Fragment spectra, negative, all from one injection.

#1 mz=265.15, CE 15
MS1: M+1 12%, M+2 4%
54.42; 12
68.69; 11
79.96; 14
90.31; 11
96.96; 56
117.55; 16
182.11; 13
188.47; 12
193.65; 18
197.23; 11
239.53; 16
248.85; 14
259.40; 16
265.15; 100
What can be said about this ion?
Composition C12H25O4S-; not identified further. This scan alone may not settle the call. Retention 7.5 min.

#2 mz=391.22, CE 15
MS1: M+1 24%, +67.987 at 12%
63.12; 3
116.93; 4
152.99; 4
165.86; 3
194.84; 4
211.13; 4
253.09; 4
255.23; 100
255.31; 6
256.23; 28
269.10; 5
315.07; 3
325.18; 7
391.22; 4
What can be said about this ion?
Tentative composition C26H32OP-. May be an in-source fragment. Retention 9.0 min.

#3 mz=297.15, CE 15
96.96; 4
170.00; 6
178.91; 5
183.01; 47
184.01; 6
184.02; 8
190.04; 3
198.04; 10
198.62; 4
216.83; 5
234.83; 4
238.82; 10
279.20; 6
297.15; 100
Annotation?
Composition C16H25O3S-; not identified further. This scan alone may not settle the call. The spectrum may be mixed. Retention 7.8 min.

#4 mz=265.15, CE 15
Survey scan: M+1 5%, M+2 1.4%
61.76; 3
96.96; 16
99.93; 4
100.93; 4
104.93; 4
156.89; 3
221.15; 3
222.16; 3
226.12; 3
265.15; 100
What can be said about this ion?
Composition C12H25O4S-; not identified further. This scan alone may not settle the call. Retention 8.5 min.

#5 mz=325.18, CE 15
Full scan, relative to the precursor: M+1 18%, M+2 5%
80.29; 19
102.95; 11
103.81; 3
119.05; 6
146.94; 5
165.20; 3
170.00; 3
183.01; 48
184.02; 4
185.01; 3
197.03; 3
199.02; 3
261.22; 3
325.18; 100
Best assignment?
Tentative composition C18H29O3S-. The call may need more than this one scan. Estimated probability 0.56. Retention 2.0 min.
Possible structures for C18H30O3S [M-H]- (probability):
4-dodecan-2-ylbenzenesulfonic acid, CCCCCCCCCCC(C)c1ccc(S(=O)(=O)O)cc1 (0.10)
4-dodecan-3-ylbenzenesulfonic acid, CCCCCCCCCC(CC)c1ccc(S(=O)(=O)O)cc1 (0.07)
4-dodecan-4-ylbenzenesulfonic acid, CCCCCCCCC(CCC)c1ccc(S(=O)(=O)O)cc1 (0.03)
other (0.80)

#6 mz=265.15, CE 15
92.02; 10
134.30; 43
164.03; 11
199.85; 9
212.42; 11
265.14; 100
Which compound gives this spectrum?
Tentative composition C15H21O4-. This scan alone may not settle the call. The spectrum may be mixed. Retention 7.8 min.

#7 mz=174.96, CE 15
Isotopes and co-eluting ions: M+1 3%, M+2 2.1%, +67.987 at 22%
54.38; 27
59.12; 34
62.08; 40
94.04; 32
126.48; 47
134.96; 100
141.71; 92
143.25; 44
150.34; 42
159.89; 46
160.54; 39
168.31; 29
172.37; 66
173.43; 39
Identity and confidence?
Likely inorganic or metal-containing ion. This scan alone may not settle the call. Estimated probability 0.76. Retention 5.3 min.

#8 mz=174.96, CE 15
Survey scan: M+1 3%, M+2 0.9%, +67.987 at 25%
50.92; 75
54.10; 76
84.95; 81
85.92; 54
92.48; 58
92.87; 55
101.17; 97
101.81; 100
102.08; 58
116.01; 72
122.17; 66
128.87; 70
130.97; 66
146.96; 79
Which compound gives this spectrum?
Likely inorganic or metal-containing ion. This scan alone may not settle the call. Estimated probability 0.77. Retention 4.1 min.

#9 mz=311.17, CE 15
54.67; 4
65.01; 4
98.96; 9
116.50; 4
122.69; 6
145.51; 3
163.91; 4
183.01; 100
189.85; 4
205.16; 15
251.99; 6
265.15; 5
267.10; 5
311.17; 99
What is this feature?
C17H27O3S-; most likely C17H28O3S as [M-H]-. No structure assigned. This scan alone may not settle the call. Estimated probability 0.93. The spectrum may be mixed. Retention 9.2 min.
Possible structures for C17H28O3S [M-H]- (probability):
4-undecan-3-ylbenzenesulfonic acid, CCCCCCCCC(CC)c1ccc(S(=O)(=O)O)cc1 (0.12)
4-undecan-6-ylbenzenesulfonic acid, CCCCCC(CCCCC)c1ccc(S(=O)(=O)O)cc1 (0.10)
C11-LAS, CCCCCCC(CCCC)c1ccc(S(=O)(=O)O)cc1 (0.06)
4-undecan-2-ylbenzenesulfonic acid, CCCCCCCCCC(C)c1ccc(S(=O)(=O)O)cc1 (0.06)
other (0.66)

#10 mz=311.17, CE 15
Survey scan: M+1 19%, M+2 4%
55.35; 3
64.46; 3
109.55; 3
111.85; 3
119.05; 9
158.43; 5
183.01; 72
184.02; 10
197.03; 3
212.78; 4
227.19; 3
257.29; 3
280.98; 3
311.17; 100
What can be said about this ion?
C17H27O3S-; most likely C17H28O3S as [M-H]-. No structure assigned. Class: Benzene and substituted derivatives. This scan alone may not settle the call. Estimated probability 0.92. Retention 8.7 min.
Possible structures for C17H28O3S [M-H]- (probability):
4-undecan-3-ylbenzenesulfonic acid, CCCCCCCCC(CC)c1ccc(S(=O)(=O)O)cc1 (0.12)
4-undecan-6-ylbenzenesulfonic acid, CCCCCC(CCCCC)c1ccc(S(=O)(=O)O)cc1 (0.10)
C11-LAS, CCCCCCC(CCCC)c1ccc(S(=O)(=O)O)cc1 (0.06)
4-undecan-2-ylbenzenesulfonic acid, CCCCCCCCCC(C)c1ccc(S(=O)(=O)O)cc1 (0.06)
other (0.66)

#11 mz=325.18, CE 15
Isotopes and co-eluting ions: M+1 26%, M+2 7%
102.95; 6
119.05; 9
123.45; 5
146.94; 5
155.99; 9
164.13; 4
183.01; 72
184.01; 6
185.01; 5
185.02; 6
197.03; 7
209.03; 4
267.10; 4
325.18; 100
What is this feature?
Tentative composition C18H29O3S-. The call may need more than this one scan. Estimated probability 0.59. Retention 6.6 min.
Possible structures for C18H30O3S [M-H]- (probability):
4-dodecan-3-ylbenzenesulfonic acid, CCCCCCCCCC(CC)c1ccc(S(=O)(=O)O)cc1 (0.09)
4-dodecan-6-ylbenzenesulfonic acid, CCCCCCC(CCCCC)c1ccc(S(=O)(=O)O)cc1 (0.07)
4-dodecan-2-ylbenzenesulfonic acid, CCCCCCCCCCC(C)c1ccc(S(=O)(=O)O)cc1 (0.03)
Dodecylbenzenesulfonic acid, CCCCCCCCCCCCc1ccc(S(=O)(=O)O)cc1 (0.03)
other (0.78)

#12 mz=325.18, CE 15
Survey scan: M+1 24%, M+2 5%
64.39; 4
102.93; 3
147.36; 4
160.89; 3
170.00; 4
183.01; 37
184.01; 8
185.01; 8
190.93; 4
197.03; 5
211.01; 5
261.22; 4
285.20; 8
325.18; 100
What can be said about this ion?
Tentative composition C18H29O3S-. The call may need more than this one scan. Estimated probability 0.53. Retention 7.1 min.
Possible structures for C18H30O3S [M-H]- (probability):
4-dodecan-2-ylbenzenesulfonic acid, CCCCCCCCCCC(C)c1ccc(S(=O)(=O)O)cc1 (0.08)
4-dodecan-3-ylbenzenesulfonic acid, CCCCCCCCCC(CC)c1ccc(S(=O)(=O)O)cc1 (0.05)
other (0.87)

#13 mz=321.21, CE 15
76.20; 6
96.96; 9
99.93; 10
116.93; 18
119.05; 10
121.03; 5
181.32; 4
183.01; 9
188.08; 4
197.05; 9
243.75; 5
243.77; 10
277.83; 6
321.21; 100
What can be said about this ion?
Composition C16H33O4S-; not identified further. This scan alone may not settle the call. The spectrum may be mixed. Retention 8.7 min.

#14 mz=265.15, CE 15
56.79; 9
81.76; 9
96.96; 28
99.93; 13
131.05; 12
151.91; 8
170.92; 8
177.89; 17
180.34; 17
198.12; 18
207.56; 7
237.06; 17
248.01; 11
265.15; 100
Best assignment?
Composition C12H25O4S-; not identified further. This scan alone may not settle the call. The spectrum may be mixed. Retention 9.1 min.

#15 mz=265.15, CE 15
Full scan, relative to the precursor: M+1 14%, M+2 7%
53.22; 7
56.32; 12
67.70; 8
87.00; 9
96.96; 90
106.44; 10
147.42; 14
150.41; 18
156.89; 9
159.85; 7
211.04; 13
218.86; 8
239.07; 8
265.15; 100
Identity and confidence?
Tentative composition C12H25O4S-. This scan alone may not settle the call. Retention 8.2 min.

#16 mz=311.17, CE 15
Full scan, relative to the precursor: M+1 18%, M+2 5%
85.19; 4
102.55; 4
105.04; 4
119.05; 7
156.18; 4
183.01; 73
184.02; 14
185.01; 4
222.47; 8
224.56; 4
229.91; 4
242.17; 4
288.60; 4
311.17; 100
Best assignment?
C17H27O3S-; most likely C17H28O3S as [M-H]-. No structure assigned. This scan alone may not settle the call. Estimated probability 0.93. Retention 8.9 min.
Possible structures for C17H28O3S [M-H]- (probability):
4-undecan-3-ylbenzenesulfonic acid, CCCCCCCCC(CC)c1ccc(S(=O)(=O)O)cc1 (0.12)
4-undecan-6-ylbenzenesulfonic acid, CCCCCC(CCCCC)c1ccc(S(=O)(=O)O)cc1 (0.10)
C11-LAS, CCCCCCC(CCCC)c1ccc(S(=O)(=O)O)cc1 (0.06)
4-undecan-2-ylbenzenesulfonic acid, CCCCCCCCCC(C)c1ccc(S(=O)(=O)O)cc1 (0.06)
other (0.66)

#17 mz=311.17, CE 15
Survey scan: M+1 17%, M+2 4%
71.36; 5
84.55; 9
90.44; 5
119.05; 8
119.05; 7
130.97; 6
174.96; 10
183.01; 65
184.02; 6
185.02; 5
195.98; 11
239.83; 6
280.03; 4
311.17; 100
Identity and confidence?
Tentative composition C17H27O3S-. The call may need more than this one scan. Estimated probability 0.61. Retention 4.1 min.
Possible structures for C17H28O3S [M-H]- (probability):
4-undecan-2-ylbenzenesulfonic acid, CCCCCCCCCC(C)c1ccc(S(=O)(=O)O)cc1 (0.10)
other (0.90)

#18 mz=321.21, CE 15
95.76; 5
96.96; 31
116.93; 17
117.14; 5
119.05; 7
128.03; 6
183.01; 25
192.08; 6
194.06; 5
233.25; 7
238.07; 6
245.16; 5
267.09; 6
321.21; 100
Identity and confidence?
Composition C16H33O4S-; not identified further. This scan alone may not settle the call. The spectrum may be mixed. Retention 8.6 min.

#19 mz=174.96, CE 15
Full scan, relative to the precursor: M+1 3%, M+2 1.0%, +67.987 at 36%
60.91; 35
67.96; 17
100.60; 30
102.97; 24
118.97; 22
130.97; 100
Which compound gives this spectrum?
Likely inorganic or metal-containing ion. This scan alone may not settle the call. Estimated probability 0.77. Retention 3.9 min.

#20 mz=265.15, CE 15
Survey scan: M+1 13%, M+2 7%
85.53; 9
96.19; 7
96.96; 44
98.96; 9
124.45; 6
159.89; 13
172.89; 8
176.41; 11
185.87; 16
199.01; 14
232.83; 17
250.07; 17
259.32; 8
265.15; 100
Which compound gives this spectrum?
Composition C12H25O4S-; not identified further. This scan alone may not settle the call. Retention 7.9 min.

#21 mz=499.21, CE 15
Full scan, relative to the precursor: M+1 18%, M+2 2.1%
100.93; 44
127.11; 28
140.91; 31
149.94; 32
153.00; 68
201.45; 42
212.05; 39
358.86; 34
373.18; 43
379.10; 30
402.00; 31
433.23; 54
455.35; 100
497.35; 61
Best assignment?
Likely multiply charged ion. This ion alone may not settle the call. Estimated probability 0.90. Retention 8.0 min.

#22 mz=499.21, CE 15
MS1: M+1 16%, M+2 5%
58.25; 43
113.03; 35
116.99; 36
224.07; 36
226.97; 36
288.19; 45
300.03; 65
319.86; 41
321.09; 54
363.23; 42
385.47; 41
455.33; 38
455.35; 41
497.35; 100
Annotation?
Likely multiply charged ion. This ion alone may not settle the call. Estimated probability 0.90. Retention 7.9 min.

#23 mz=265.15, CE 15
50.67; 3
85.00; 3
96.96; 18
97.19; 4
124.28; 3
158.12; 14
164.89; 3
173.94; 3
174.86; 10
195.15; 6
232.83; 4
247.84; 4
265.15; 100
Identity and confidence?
Tentative composition C12H25O4S-. This scan alone may not settle the call. The spectrum may be mixed. Retention 8.4 min.

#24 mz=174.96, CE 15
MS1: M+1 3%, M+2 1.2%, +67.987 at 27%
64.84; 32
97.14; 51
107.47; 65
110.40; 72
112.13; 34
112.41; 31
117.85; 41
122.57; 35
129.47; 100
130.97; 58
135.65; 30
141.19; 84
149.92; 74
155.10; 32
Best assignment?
Likely inorganic or metal-containing ion. This scan alone may not settle the call. Estimated probability 0.78. Retention 5.1 min.

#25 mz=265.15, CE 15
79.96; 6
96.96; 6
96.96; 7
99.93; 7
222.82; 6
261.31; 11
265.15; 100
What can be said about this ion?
Composition C12H25O4S-; not identified further. This scan alone may not settle the call. The spectrum may be mixed. Retention 8.8 min.

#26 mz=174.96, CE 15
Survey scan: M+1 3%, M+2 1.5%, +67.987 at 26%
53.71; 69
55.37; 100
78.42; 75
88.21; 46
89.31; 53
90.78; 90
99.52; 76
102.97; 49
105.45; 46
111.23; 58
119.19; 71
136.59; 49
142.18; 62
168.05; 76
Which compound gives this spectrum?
Likely inorganic or metal-containing ion. This scan alone may not settle the call. Estimated probability 0.78. Retention 4.0 min.

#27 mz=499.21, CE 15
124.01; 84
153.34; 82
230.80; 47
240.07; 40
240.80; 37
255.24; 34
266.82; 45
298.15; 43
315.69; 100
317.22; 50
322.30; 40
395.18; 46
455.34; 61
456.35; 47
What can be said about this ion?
Likely multiply charged ion. This ion alone may not settle the call. Estimated probability 0.90. The spectrum may be mixed. Retention 7.7 min.

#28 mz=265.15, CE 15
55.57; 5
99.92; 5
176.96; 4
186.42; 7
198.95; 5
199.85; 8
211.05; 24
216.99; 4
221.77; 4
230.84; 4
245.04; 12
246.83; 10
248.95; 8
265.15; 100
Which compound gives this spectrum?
Composition C12H25O4S-; not identified further. This scan alone may not settle the call. The spectrum may be mixed. Retention 8.7 min.

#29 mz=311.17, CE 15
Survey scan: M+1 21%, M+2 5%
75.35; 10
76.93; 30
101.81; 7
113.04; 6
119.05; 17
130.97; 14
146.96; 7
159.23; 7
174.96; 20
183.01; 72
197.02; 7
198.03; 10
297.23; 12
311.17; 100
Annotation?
Tentative composition C17H27O3S-. The call may need more than this one scan. Retention 3.9 min.

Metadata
Mass spectrometer: Waters SYNAPT G2-S
